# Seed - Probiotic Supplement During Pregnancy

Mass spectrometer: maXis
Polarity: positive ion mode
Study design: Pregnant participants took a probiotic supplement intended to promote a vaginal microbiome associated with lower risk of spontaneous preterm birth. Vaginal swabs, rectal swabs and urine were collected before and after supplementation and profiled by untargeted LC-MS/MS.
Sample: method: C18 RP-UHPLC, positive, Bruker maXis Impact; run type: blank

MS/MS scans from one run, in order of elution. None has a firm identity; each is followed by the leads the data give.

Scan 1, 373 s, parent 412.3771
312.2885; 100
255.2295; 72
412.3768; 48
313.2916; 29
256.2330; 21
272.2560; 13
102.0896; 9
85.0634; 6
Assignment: Candidate ion formulas, none certain: C25H50NO3+ (75% of fragment height). If right, neutral C25H49NO3, [M+H]+. Under C25H50NO3+: fragment formulas: 312.2885 C19H38NO2+, 272.2560 C16H34NO2+, 255.2295 C16H31O2+, 102.0896 C5H12NO+, 85.0634 C5H9O+.

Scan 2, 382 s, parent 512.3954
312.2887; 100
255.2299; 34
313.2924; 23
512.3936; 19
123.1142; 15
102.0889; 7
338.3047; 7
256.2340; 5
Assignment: C29H54NO6+; most likely C29H53NO6 as [M+H]+. No structure assigned. Confidence 0.75.
Peak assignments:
- m/z 255.2299 C16H31O2+
- m/z 312.2887 C19H38NO2+
- m/z 338.3047 C21H40NO2+
- m/z 512.3936 C29H54NO6+ (precursor)
Chance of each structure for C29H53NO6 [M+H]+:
- CCCCCCCCCCCCCC(=O)OCCN1C(C)(C)CC(OC(=O)CCC(=O)O)CC1(C)C (in silico) 0.17
- not listed 0.83

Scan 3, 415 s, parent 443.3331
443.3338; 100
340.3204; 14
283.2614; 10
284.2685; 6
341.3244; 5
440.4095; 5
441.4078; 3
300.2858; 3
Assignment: The ion is C23H48NaO6+. This ion alone may not settle the call.

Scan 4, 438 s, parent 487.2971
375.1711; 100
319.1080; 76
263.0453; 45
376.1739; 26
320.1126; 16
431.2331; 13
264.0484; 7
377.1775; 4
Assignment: [M+H]+ of C29H43O4P; best candidate, uncertain: CC(C)(C)c1cc2c(c(C(C)(C)C)c1)OP(=O)(O)Oc1c(cc(C(C)(C)C)cc1C(C)(C)C)C2. Class: Organic phosphoric acids and derivatives. Confidence 0.53.
Peak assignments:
- m/z 263.0453 C13H12O4P+
- m/z 319.1080 C17H20O4P+
- m/z 375.1711 C21H28O4P+
- m/z 431.2331 C25H36O4P+
Chance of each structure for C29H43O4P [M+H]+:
- CC(C)(C)c1cc2c(c(C(C)(C)C)c1)OP(=O)(O)Oc1c(cc(C(C)(C)C)cc1C(C)(C)C)C2 0.53
- CC(C)(C)c1ccc2c(C(C)(C)C)c1Cc1c(C(C)(C)C)ccc(c1C(C)(C)C)OP(=O)(O)O2 0.04
- COP1(=O)Oc2c(cc(C(C)(C)C)cc2C(C)(C)C)-c2cc(C(C)(C)C)cc(C(C)(C)C)c2O1 0.04
- CC(C)(C)c1cc2c(c(C(C)(C)C)c1)Cc1c(cc(C(C)(C)C)cc1C(C)(C)C)OP(=O)(O)O2 0.04
- not listed 0.35

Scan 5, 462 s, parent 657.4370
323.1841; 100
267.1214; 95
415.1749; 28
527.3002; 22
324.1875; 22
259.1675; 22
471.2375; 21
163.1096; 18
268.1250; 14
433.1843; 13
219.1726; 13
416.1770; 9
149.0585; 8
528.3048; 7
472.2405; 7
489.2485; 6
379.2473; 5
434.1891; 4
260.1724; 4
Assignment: [M+H]+ of C39H60O8; best candidate, uncertain: CC(C)(C)c1cc(CCC(=O)OCC(CO)(CO)COC(=O)CCc2cc(C(C)(C)C)c(O)c(C(C)(C)C)c2)cc(C(C)(C)C)c1O. Class: Benzene and substituted derivatives. Confidence 0.65.
Peak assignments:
- m/z 149.0585 C9H9O2+
- m/z 219.1726 C15H23O+
- m/z 259.1675 C17H23O2+
- m/z 267.1214 C14H19O5+
- m/z 323.1841 C18H27O5+
- m/z 379.2473 C22H35O5+
- m/z 415.1749 C23H27O7+
- m/z 433.1843 C23H29O8+
- m/z 471.2375 C27H35O7+
- m/z 489.2485 C27H37O8+
- m/z 527.3002 C31H43O7+
Chance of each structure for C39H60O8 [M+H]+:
- CC(C)(C)c1cc(CCC(=O)OCC(CO)(CO)COC(=O)CCc2cc(C(C)(C)C)c(O)c(C(C)(C)C)c2)cc(C(C)(C)C)c1O 0.65
- CC(C)(C)c1cc(CCC(=O)OCC(C)(COC(=O)CCc2cc(C(C)(C)C)c(O)c(C(C)(C)C)c2)C(O)O)cc(C(C)(C)C)c1O 0.07
- not listed 0.28

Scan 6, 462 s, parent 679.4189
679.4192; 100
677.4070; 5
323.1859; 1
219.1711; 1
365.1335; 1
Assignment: The ion is C39H60NaO8+. This ion alone may not settle the call.

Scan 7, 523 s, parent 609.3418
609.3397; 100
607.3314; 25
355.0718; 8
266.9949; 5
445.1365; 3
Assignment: Reads as siloxane background ion. This scan alone may not settle the call. Confidence 0.93.

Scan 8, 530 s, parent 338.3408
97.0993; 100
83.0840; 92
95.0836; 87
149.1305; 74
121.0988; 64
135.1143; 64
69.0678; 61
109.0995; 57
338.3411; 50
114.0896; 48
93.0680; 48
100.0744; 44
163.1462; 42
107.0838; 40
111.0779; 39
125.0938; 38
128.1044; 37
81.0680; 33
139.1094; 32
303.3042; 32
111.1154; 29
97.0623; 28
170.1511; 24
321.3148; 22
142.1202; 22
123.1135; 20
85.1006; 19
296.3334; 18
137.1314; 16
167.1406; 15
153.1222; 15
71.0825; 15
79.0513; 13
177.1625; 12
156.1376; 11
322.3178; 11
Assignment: Tentative composition C22H44NO+. This scan alone may not settle the call. Much of the strong signal is not assigned to this ion.

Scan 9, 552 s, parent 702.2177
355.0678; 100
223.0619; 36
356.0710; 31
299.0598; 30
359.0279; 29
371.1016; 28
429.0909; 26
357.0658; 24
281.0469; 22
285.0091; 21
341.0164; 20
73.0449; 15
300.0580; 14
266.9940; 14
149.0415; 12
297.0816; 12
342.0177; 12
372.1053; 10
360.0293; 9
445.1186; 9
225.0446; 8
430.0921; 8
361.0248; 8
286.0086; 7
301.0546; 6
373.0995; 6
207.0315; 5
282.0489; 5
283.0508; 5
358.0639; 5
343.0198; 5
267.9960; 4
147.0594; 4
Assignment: Reads as siloxane background ion. Confidence 0.95.

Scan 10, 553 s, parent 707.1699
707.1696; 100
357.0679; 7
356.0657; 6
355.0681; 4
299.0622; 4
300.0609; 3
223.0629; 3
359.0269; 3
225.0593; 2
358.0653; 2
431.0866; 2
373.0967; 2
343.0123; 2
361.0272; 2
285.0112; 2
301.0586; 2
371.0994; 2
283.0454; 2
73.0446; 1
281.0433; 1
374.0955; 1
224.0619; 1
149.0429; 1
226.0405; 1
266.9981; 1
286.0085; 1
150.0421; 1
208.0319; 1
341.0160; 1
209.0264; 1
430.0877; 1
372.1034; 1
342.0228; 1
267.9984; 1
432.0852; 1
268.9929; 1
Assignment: Reads as siloxane background ion. This scan alone may not settle the call. Confidence 0.92.

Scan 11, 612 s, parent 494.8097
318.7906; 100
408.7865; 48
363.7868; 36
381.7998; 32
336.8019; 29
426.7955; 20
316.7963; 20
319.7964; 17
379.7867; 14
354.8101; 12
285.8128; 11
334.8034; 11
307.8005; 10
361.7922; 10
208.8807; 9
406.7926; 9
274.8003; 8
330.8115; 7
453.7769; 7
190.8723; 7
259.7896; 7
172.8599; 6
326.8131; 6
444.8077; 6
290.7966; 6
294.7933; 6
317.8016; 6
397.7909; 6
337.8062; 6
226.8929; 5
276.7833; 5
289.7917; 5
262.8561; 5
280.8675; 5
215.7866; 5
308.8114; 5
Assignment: Reads as inorganic or metal-containing ion. Confidence 0.80.

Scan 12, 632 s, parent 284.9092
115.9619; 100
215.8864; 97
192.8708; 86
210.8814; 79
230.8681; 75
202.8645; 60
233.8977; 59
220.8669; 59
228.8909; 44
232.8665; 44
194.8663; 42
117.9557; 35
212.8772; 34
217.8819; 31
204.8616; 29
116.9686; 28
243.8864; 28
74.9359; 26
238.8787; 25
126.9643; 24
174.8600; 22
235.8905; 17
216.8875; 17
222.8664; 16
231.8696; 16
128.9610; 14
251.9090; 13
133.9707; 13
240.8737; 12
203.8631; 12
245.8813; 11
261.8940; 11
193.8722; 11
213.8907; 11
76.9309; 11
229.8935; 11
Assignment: Reads as inorganic or metal-containing ion. Confidence 0.80.

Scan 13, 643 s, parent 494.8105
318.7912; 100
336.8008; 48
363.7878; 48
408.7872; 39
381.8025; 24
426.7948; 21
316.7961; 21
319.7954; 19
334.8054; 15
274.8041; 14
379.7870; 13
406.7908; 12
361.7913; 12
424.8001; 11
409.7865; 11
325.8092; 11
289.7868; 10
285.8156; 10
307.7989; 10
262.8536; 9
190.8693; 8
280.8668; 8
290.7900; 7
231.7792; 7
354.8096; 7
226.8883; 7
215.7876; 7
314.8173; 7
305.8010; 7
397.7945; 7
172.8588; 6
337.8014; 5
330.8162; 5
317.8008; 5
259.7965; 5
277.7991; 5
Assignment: Reads as inorganic or metal-containing ion. Confidence 0.80.

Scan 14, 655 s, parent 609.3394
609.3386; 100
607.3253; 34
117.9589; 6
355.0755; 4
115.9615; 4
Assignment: Reads as siloxane background ion. This scan alone may not settle the call. Confidence 0.87.

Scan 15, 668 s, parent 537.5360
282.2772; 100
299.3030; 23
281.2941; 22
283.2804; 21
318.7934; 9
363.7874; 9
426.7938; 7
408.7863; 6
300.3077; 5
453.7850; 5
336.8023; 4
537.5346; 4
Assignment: Tentatively N-[2-(hexadecanoylamino)ethyl]hexadecanamide, CCCCCCCCCCCCCCCC(=O)NCCNC(=O)CCCCCCCCCCCCCCC or a related isomer (C34H68N2O2, [M+H]+). This scan alone may not settle the call. Confidence 0.55.
Peak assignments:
- m/z 281.2941 C18H37N2+
- m/z 282.2772 C18H36NO+
- m/z 299.3030 C18H39N2O+
- m/z 537.5346 C34H69N2O2+ (precursor)
Chance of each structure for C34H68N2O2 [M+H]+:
- N-[2-(hexadecanoylamino)ethyl]hexadecanamide, CCCCCCCCCCCCCCCC(=O)NCCNC(=O)CCCCCCCCCCCCCCC 0.55
- not listed 0.45
